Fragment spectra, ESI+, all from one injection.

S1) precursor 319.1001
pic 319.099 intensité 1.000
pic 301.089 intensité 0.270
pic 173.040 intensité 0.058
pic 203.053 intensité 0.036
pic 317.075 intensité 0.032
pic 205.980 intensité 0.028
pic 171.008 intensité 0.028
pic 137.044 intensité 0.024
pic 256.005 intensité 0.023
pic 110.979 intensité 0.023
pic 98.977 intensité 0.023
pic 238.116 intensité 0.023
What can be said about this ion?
Ion formula probably C11H20NaO9+. Confidence 0.83. Elutes at 18 s.
Peak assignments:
- m/z 137.044 C4H9O5+
- m/z 203.053 C6H12NaO6+
- m/z 301.089 C11H18NaO8+ loss of H2O
- m/z 319.099 precursor

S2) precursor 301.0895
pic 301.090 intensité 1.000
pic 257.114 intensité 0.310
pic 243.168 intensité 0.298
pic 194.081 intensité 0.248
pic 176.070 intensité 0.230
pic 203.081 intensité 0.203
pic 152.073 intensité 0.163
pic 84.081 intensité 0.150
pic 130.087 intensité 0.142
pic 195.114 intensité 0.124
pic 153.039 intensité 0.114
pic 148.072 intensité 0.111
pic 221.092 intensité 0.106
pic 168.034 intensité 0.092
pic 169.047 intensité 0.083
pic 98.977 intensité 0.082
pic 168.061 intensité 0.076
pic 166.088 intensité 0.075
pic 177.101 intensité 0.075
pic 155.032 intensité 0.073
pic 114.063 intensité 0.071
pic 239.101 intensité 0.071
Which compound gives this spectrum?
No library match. No confident formula. Neutral losses: C5H8O4 to 169.047, C6H10O4 to 155.032. Small ions: 84.081 C5H10N+. Often a marker: 84.081 (lysine or pipecolate immonium); isomers are possible. Elutes at 21 s.

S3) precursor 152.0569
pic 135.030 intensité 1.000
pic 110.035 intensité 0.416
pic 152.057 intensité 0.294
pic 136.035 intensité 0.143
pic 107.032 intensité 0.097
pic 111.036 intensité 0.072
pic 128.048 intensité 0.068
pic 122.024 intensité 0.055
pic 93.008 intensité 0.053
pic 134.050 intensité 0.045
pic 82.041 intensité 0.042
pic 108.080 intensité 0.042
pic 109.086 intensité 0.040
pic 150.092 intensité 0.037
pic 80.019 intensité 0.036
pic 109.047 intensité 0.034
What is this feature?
The ion is C5H6N5O+. This scan alone may not settle the call. Confidence 0.98. Elutes at 32 s.
Peak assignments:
- m/z 93.008 C4HN2O+ loss of CH5N3
- m/z 110.035 C4H4N3O+ loss of CH2N2
- m/z 135.030 C5H3N4O+ loss of NH3
- m/z 152.057 precursor

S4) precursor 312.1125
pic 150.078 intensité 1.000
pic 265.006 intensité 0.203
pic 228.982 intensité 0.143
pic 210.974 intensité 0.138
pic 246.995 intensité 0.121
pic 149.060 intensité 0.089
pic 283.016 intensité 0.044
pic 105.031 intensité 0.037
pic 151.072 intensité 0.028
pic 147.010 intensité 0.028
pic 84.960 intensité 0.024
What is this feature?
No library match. Ranked ion formulas (unconfirmed): C12H18N5O3S+ 0.13. Small ions: 150.078 C6H8N5+. Elutes at 78 s.

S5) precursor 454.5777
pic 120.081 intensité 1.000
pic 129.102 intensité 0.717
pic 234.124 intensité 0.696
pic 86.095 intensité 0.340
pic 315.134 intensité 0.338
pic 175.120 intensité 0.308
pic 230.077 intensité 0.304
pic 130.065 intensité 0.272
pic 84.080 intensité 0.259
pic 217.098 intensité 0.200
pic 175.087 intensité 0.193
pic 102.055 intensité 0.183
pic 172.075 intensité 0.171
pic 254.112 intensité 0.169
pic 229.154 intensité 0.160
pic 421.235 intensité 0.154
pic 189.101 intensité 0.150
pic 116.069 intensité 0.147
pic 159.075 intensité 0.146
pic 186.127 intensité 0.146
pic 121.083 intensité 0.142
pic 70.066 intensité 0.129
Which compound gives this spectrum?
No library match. No confident formula. Small ions: 130.065 C9H8N+, 120.081 C8H10N+, 102.055 C4H8NO2+, 70.066 C4H8N+. Often a marker: 130.065 (indole methylene), 120.081 (phenylalanine immonium); isomers are possible. Elutes at 187 s.

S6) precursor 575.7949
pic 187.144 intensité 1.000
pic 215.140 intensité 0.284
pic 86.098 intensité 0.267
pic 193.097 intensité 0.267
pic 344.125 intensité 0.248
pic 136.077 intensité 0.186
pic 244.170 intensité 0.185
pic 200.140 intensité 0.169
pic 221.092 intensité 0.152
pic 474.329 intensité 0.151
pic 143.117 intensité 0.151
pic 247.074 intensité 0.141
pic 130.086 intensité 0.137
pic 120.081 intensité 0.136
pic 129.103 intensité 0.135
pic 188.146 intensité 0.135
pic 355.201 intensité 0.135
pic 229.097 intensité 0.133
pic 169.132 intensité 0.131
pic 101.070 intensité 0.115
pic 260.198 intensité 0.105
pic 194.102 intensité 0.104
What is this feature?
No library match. No confident formula. Small ions: 130.086 C6H12NO2+, 129.103 C6H13N2O+, 120.081 C8H10N+. Elutes at 213 s.

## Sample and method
Sample origin: Acinonyx jubatus
Acquired on: maXis
Preparation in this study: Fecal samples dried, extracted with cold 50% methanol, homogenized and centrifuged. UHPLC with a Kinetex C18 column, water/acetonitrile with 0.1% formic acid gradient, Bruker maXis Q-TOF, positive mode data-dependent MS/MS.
Method: C18 UHPLC, maXis Q-TOF, positive mode
Treatment: diet transition phase 2
Material: feces
Extract: 50% methanol
Title: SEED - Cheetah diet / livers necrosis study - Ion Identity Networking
Keywords: cheetah, liver, diet, food, fecal
